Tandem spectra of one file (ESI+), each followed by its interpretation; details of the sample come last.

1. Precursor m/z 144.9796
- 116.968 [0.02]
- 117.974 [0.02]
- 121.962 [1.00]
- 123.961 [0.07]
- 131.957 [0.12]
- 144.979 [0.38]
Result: Reads as inorganic or metal-containing ion. This scan alone may not settle the call. Retention 449 s.

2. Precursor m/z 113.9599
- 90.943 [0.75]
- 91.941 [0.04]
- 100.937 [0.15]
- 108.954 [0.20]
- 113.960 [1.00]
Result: Reads as inorganic or metal-containing ion. Retention 453 s.

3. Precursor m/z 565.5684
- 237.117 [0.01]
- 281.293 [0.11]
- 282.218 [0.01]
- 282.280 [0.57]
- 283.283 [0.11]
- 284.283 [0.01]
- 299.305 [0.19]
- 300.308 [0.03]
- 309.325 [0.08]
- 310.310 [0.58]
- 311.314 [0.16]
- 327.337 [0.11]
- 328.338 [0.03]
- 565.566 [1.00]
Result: Likely N-[2-(hexadecanoylamino)ethyl]octadecanamide, CCCCCCCCCCCCCCCCCC(=O)NCCNC(=O)CCCCCCCCCCCCCCC or a close isomer (C36H72N2O2, [M+H]+). Retention 443 s.
Peak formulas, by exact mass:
- m/z 281.293 C18H37N2+
- m/z 282.280 C18H36NO+
- m/z 299.305 C18H39N2O+
- m/z 309.325 C20H41N2+
- m/z 310.310 C20H40NO+
- m/z 327.337 C20H43N2O+
- m/z 565.566 precursor
Candidates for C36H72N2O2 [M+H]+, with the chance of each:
- N-[2-(hexadecanoylamino)ethyl]octadecanamide, CCCCCCCCCCCCCCCCCC(=O)NCCNC(=O)CCCCCCCCCCCCCCC, p=0.72
- none of these, p=0.28

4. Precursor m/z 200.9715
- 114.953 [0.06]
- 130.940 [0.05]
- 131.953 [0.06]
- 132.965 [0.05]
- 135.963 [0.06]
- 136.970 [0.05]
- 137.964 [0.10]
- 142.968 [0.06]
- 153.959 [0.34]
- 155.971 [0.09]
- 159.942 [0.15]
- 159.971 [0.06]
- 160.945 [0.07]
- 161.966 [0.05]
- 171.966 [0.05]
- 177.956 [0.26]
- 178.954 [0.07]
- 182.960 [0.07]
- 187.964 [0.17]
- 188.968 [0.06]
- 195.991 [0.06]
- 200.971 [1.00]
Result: Reads as inorganic or metal-containing ion. This scan alone may not settle the call. Retention 447 s.

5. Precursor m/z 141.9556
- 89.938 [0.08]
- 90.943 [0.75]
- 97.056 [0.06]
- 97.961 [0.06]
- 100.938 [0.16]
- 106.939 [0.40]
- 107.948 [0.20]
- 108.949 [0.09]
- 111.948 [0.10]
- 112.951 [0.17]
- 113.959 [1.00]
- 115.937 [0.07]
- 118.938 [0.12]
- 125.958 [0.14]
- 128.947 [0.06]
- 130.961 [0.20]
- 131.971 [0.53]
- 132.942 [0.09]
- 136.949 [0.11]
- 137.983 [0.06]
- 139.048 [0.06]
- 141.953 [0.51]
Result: Reads as inorganic or metal-containing ion. Retention 454 s.

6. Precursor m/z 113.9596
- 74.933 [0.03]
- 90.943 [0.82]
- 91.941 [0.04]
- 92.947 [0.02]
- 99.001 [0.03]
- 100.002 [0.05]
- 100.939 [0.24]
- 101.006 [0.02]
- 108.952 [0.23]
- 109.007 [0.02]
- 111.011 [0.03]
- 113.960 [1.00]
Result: Reads as inorganic or metal-containing ion. Retention 451 s.

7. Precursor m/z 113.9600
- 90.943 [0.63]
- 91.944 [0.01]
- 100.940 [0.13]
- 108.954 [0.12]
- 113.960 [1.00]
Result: Reads as inorganic or metal-containing ion. Retention 455 s.

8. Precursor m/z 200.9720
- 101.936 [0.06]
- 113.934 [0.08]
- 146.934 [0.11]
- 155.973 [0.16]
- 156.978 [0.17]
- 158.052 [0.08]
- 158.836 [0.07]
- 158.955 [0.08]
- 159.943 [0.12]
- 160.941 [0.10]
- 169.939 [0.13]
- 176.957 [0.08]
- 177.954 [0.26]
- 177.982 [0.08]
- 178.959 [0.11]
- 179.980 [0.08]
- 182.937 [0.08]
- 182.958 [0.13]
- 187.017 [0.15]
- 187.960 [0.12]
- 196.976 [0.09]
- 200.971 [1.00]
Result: Reads as inorganic or metal-containing ion. This scan alone may not settle the call. Retention 445 s.

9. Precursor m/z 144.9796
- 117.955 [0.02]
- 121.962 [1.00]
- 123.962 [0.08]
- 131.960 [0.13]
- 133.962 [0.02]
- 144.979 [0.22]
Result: Reads as inorganic or metal-containing ion. Retention 447 s.

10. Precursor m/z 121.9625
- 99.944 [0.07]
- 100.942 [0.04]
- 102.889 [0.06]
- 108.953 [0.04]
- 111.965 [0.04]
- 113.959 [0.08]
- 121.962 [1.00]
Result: Reads as inorganic or metal-containing ion. This scan alone may not settle the call. Retention 449 s.

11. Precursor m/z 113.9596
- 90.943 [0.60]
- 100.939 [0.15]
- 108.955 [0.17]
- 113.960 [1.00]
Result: Reads as inorganic or metal-containing ion. Retention 454 s.

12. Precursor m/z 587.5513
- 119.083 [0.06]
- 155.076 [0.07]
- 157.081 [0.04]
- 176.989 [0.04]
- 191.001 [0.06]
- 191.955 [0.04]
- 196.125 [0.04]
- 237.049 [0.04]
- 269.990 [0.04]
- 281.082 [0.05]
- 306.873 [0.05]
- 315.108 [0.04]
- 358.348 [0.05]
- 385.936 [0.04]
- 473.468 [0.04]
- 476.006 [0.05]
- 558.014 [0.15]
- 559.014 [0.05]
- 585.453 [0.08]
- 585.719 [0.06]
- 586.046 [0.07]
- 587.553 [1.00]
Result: Ion formula C36H72N2NaO2+; adduct and structure open. Another ion of the same compound would help confirm this. Retention 444 s.

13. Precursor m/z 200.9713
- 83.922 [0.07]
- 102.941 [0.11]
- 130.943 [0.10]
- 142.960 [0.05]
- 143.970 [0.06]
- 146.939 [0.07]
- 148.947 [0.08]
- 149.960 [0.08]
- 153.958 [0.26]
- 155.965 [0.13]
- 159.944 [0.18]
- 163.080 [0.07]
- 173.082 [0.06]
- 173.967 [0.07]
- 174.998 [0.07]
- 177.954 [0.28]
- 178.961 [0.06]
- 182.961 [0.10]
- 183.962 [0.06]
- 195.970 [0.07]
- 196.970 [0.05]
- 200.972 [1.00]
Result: Reads as inorganic or metal-containing ion. This scan alone may not settle the call. Retention 446 s.

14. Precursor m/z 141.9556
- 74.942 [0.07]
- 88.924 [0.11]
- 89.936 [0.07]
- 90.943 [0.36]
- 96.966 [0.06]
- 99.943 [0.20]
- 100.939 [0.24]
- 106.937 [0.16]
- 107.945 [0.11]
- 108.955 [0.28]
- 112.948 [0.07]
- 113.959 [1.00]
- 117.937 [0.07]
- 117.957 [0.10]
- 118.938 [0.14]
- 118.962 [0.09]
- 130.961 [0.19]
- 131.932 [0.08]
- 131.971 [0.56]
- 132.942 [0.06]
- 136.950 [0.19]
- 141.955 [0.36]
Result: Reads as inorganic or metal-containing ion. Retention 458 s.

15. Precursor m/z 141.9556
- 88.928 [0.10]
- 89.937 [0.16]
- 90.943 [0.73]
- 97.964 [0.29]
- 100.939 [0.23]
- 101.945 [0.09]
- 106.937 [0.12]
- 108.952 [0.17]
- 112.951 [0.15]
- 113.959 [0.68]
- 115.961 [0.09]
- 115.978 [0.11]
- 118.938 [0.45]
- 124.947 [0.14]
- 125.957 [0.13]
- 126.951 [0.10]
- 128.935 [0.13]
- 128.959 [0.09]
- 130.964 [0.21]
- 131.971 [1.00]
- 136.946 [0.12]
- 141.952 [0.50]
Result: Reads as inorganic or metal-containing ion. Retention 452 s.

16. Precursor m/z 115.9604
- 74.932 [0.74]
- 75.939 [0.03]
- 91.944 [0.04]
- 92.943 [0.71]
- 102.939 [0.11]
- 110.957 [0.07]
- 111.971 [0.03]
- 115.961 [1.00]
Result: Reads as inorganic or metal-containing ion. Retention 448 s.

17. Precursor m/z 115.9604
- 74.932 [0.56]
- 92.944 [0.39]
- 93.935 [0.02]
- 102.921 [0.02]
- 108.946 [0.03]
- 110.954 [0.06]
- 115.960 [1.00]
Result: Reads as inorganic or metal-containing ion. Retention 447 s.

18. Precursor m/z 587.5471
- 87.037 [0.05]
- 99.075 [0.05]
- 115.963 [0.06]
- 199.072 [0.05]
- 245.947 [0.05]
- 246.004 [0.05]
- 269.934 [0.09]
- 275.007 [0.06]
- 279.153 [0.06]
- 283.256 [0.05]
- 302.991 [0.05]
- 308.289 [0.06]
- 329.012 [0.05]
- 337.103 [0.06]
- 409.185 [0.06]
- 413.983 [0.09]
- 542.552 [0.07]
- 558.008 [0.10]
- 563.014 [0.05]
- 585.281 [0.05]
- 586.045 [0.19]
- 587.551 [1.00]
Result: Ion formula C36H72N2NaO2+; adduct and structure open. Another ion of the same compound would help confirm this. Retention 443 s.

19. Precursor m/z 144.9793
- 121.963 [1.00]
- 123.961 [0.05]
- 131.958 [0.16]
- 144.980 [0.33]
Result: Reads as inorganic or metal-containing ion. Retention 448 s.

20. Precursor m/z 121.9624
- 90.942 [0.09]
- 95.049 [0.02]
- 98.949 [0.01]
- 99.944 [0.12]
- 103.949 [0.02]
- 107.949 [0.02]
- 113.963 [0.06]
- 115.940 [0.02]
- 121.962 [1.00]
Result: Reads as inorganic or metal-containing ion. Retention 451 s.

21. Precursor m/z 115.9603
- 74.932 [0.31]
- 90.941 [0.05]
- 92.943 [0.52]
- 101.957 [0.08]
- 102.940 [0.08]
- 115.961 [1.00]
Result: Reads as inorganic or metal-containing ion. Retention 445 s.

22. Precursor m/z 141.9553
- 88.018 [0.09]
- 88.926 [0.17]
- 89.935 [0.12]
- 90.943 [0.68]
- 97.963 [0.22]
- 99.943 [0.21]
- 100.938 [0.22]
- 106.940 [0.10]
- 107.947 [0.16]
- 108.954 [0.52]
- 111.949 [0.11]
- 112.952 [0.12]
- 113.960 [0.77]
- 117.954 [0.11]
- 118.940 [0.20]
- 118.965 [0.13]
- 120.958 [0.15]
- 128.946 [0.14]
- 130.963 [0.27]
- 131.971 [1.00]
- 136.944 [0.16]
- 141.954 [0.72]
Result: Reads as inorganic or metal-containing ion. Retention 452 s.

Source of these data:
Source: Homo sapiens
Acquired on: maXis
Clinical group: healthy
Material: skin
Dataset: DrugMetabolism
